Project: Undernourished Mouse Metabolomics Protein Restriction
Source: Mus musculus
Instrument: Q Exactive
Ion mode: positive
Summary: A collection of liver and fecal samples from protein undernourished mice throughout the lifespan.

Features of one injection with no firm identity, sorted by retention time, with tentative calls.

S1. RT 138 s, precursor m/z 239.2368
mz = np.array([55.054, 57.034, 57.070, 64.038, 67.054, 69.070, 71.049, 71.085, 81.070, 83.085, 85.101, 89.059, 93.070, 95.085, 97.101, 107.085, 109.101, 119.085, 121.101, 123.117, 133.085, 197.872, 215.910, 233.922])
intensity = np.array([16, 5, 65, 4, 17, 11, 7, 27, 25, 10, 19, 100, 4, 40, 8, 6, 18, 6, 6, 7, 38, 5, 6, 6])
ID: Assigned ions: 109.101 C8H13+, 95.085 C7H11+, 85.101 C6H13+, 81.070 C6H9+, 71.085 C5H11+, 57.070 C4H9+. The ion is C16H31O+. (p = 1.00)

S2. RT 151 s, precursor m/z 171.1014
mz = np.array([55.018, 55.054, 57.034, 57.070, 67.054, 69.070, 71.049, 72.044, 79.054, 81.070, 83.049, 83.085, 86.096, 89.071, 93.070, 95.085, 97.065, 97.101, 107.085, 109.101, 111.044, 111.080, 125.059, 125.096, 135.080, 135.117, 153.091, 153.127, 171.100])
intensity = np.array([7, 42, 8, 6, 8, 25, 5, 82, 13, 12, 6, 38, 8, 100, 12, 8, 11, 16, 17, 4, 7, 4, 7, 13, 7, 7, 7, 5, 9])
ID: Mass differences fit CH2O2 to 125.096, CH2O2 + H2O to 107.085, C2H2O3 to 97.101. C9H15O3+; most likely C9H14O3 as [M+H]+. No structure assigned. (p = 0.73)

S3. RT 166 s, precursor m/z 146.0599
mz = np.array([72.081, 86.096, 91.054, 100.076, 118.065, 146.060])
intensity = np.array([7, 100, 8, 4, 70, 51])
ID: Mass differences fit CO to 118.065. Peaks explained: 118.065 C8H8N+, 91.054 C7H7+. The ion is C9H8NO+.

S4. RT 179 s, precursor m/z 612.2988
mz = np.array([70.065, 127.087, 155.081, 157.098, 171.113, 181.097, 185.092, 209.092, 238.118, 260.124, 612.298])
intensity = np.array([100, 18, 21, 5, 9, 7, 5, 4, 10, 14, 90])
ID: C26H42N7O10+; most likely C26H41N7O10 as [M+H]+. No structure assigned. (p = 0.81)

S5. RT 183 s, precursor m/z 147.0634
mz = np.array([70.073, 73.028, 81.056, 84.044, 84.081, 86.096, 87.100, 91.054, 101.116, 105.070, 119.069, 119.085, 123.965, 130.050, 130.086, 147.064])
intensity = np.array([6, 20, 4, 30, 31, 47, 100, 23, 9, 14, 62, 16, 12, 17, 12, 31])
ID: Mass differences fit CO to 119.069. Fragments with one fitting formula: 84.081 C5H10N+, 73.028 C3H5O2+. No formula scored well. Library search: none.

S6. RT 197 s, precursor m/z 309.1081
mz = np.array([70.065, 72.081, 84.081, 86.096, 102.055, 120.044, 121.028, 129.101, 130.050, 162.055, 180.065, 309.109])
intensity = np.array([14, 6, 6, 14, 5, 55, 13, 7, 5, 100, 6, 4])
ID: Likely 2-[(4-acetamidobenzoyl)amino]pentanedioic acid, CC(=O)Nc1ccc(C(=O)NC(CCC(=O)O)C(=O)O)cc1 (C14H16N2O6, [M+H]+). (p = 0.73).
Possible structures for C14H16N2O6 [M+H]+ (probability): 2-[(4-acetamidobenzoyl)amino]pentanedioic acid, CC(=O)Nc1ccc(C(=O)NC(CCC(=O)O)C(=O)O)cc1, p=73% | other, p=27%

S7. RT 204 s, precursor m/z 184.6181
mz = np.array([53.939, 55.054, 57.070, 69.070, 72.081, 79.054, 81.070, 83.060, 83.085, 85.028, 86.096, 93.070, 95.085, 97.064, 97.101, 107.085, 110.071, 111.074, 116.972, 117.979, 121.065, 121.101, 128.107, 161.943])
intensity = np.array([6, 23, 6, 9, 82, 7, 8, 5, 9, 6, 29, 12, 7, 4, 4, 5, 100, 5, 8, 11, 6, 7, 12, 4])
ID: No formula scored well. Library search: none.

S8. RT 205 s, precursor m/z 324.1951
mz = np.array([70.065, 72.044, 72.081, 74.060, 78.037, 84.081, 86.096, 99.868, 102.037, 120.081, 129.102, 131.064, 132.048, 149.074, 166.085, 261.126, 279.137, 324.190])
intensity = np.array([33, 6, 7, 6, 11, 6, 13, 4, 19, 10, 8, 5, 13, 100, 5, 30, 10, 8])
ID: Mass differences fit C2H7N to 279.137. Fragments with one fitting formula: 120.081 C8H10N+, 86.096 C5H12N+, 70.065 C4H8N+. Ranked ion formulas (unconfirmed): C13H30N3O4S+ (score 0.13, explains 91%). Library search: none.

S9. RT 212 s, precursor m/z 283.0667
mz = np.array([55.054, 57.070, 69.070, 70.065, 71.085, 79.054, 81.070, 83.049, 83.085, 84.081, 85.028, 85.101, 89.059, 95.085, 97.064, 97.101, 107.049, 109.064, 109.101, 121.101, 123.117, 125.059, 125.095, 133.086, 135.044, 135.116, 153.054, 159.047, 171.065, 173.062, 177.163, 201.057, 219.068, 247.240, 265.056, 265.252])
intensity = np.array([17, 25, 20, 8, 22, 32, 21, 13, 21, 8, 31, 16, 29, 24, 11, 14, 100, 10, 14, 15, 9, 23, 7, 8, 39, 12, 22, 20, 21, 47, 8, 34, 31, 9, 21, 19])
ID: Mass differences fit H2O to 265.056. Fragments with one fitting formula: 107.049 C7H7O+, 85.028 C4H5O2+, 79.054 C6H7+. No formula scored well. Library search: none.

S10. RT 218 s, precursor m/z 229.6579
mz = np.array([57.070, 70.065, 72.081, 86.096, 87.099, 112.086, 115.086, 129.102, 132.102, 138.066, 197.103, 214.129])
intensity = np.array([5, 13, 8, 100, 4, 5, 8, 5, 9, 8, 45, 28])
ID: No formula scored well. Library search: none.

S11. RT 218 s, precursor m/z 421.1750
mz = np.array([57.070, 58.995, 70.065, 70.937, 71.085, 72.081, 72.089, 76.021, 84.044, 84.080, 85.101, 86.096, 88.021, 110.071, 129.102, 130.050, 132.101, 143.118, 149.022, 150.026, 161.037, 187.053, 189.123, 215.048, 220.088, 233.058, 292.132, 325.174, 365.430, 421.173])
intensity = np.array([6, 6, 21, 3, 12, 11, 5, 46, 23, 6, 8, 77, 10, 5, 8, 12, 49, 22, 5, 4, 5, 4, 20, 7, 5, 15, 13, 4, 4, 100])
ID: Mass differences fit C5H7NO3 to 292.132. Fragments with one fitting formula: 132.101 C6H14NO2+, 86.096 C5H12N+, 84.044 C4H6NO+. Ranked ion formulas (unconfirmed): C16H29N4O7S+ (score 0.16, explains 97%). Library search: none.

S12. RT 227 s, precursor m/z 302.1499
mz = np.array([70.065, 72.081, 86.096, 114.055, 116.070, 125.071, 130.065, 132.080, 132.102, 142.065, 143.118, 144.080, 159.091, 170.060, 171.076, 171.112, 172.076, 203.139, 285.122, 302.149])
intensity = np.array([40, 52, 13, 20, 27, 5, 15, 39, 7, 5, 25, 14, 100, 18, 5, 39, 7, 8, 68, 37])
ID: Mass differences fit NH3 to 285.122. Likely trp-pro, NC(Cc1c[nH]c2ccccc12)C(=O)N1CCCC1C(=O)O or a close isomer (C16H19N3O3, [M+H]+). Class: Carboxylic acids and derivatives. (p = 0.80).
Possible structures for C16H19N3O3 [M+H]+ (probability): trp-pro, NC(Cc1c[nH]c2ccccc12)C(=O)N1CCCC1C(=O)O, p=80% | other, p=20%

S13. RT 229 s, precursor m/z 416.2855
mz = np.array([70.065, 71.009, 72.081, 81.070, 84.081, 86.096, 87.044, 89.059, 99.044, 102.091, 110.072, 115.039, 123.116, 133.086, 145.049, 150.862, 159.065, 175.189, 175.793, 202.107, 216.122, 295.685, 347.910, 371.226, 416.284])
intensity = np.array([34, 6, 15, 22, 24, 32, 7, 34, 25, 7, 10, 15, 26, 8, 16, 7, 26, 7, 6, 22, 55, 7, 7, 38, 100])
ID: Fragments with one fitting formula: 89.059 C4H9O2+, 86.096 C5H12N+, 70.065 C4H8N+. No formula scored well. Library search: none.

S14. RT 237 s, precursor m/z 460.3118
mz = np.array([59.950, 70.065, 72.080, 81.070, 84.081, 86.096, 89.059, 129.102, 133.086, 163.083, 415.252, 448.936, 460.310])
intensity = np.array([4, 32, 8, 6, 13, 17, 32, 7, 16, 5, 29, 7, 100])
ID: Main product ions: 415.252 C18H39O10+, 89.059 C4H9O2+. Tentative composition C20H46NO10+. Class: Organooxygen compounds. (p = 0.88)

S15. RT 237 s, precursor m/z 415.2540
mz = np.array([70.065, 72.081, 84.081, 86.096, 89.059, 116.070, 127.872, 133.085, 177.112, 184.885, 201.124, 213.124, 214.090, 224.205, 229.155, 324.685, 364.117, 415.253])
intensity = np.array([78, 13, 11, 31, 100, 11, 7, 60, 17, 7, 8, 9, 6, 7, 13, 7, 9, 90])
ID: Fragments with one fitting formula: 133.085 C6H13O3+, 89.059 C4H9O2+, 70.065 C4H8N+. Ranked ion formulas (unconfirmed): C19H35N4O6+ (score 0.40, explains 73%). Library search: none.

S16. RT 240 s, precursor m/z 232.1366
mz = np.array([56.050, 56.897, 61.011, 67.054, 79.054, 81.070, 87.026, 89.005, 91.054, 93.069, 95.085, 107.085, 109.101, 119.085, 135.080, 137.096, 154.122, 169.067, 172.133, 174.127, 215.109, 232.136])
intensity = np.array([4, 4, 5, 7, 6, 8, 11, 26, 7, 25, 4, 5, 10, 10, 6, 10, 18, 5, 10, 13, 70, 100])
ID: Mass differences fit NH3 to 215.109. Tentative composition C11H22NO2S+. (p = 0.55).
Possible structures for C11H21NO2S [M+H]+ (probability): 2-(oxan-4-yl)-1-(1,4-oxathian-2-yl)ethanamine, NC(CC1CCOCC1)C1CSCCO1, p=31% | other, p=69%
